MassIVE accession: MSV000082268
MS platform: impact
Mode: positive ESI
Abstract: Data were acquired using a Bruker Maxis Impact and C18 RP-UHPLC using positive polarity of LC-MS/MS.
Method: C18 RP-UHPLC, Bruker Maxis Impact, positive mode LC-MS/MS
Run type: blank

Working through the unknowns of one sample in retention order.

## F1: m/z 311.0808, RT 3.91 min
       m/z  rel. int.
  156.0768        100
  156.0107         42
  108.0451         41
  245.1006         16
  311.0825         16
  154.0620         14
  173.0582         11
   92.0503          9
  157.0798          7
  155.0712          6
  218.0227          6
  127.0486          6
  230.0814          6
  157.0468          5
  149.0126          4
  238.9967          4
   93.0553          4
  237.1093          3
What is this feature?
Likely Sulfadimethoxine, COc1cc(NS(=O)(=O)c2ccc(N)cc2)nc(OC)n1 (C12H14N4O4S, [M+H]+).
Peaks:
92.0503 C6H6N+ from *c1ccc(N)cc1
108.0451 C6H6NO+
156.0107 C6H6NO2S+ from *S(=O)(=O)c1ccc(N)cc1
156.0768 C6H10N3O2+ from *Nc1cc(OC)nc(OC)n1
218.0227 C6H8N3O4S+ from *S(=O)(=O)Nc1cc(OC)nc(OC)n1
311.0825 C12H15N4O4S+ (precursor)
Structure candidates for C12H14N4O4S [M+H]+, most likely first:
Sulfadimethoxine, COc1cc(NS(=O)(=O)c2ccc(N)cc2)nc(OC)n1 (78%)
sulphamoprine, COc1cc(OC)nc(NS(=O)(=O)c2ccc(N)cc2)n1 (9%)
Sulfadoxine, COc1ncnc(NS(=O)(=O)c2ccc(N)cc2)c1OC (5%)
something else (8%)

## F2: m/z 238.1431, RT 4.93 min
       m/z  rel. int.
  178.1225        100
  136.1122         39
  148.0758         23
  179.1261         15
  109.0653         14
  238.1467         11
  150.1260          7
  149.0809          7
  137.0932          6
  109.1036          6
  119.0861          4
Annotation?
Ion C13H20NO3+, likely [M+H]+ of C13H19NO3; structure open.
Peaks:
109.0653 C7H9O+
119.0861 C9H11+
136.1122 C9H14N+
148.0758 C9H10NO+ (C4H10O2 lost)
178.1225 C11H16NO+ (C2H4O2 lost)

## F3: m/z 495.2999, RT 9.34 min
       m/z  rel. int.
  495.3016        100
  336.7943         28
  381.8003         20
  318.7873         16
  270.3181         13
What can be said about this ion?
Best ion formula, uncertain: C33H39N2O2+. This scan alone may not settle the call.

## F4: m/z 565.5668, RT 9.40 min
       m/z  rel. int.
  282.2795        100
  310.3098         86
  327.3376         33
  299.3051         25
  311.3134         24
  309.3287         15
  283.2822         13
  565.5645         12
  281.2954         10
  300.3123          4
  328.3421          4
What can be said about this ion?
Likely N-[2-(hexadecanoylamino)ethyl]octadecanamide, CCCCCCCCCCCCCCCCCC(=O)NCCNC(=O)CCCCCCCCCCCCCCC or a close isomer (C36H72N2O2, [M+H]+).
Peaks:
281.2954 C18H37N2+
282.2795 C18H36NO+
299.3051 C18H39N2O+
310.3098 C20H40NO+
327.3376 C20H43N2O+
565.5645 C36H73N2O2+ (precursor)
Structure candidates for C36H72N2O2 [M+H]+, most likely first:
N-[2-(hexadecanoylamino)ethyl]octadecanamide, CCCCCCCCCCCCCCCCCC(=O)NCCNC(=O)CCCCCCCCCCCCCCC (73%)
something else (27%)

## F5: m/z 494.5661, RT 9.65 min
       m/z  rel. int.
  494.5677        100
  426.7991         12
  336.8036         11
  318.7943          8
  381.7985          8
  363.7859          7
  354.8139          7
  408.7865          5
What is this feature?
Reads as inorganic or metal-containing ion.

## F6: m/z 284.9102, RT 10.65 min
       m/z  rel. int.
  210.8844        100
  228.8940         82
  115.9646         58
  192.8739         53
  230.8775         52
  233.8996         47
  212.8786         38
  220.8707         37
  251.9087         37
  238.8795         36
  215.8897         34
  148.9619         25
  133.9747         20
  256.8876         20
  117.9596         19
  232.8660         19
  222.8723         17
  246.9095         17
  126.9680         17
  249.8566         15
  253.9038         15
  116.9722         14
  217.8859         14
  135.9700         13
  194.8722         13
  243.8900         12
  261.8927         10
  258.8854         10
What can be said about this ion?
Reads as inorganic or metal-containing ion.

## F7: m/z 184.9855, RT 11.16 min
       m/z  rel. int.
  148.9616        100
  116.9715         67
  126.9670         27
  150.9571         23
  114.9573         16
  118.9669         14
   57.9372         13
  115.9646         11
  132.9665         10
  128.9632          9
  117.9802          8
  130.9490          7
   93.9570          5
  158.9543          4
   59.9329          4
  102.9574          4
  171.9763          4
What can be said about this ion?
Reads as inorganic or metal-containing ion.

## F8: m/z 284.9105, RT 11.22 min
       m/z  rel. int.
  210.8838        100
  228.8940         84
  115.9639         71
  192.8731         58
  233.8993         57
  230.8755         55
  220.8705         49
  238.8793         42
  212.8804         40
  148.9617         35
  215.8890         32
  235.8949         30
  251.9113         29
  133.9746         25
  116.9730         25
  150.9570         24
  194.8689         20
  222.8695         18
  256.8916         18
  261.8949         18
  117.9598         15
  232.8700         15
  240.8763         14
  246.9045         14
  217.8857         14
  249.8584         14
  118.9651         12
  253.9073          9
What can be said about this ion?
Reads as inorganic or metal-containing ion.

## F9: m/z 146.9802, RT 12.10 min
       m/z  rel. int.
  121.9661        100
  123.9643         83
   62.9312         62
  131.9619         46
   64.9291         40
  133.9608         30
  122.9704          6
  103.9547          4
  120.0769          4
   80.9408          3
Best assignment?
Reads as inorganic or metal-containing ion.

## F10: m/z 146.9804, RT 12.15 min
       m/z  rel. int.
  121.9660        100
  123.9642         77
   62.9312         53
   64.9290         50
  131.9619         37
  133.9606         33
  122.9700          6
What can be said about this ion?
Reads as inorganic or metal-containing ion.

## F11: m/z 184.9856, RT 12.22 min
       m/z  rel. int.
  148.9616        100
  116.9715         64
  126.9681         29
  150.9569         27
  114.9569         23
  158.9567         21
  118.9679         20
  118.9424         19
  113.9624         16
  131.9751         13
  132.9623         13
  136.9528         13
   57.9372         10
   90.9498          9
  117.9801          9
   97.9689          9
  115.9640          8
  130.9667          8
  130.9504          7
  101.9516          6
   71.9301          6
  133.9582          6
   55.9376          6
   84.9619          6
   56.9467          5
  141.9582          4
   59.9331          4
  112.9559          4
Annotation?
Reads as inorganic or metal-containing ion.

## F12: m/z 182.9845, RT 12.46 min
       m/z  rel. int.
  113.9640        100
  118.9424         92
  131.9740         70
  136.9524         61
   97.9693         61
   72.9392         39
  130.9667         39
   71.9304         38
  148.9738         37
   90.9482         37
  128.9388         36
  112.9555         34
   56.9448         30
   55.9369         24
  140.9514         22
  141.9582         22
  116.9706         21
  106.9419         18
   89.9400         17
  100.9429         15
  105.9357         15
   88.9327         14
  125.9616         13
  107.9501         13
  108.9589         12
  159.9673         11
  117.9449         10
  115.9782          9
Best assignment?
Reads as inorganic or metal-containing ion.

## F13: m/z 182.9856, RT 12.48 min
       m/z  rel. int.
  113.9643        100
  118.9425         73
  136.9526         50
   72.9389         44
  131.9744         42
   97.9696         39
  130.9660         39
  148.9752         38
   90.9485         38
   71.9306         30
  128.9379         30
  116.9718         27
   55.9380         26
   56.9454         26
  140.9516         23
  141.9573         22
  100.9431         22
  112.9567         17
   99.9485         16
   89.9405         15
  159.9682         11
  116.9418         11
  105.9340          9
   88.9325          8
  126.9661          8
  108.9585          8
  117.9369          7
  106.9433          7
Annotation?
Reads as inorganic or metal-containing ion.
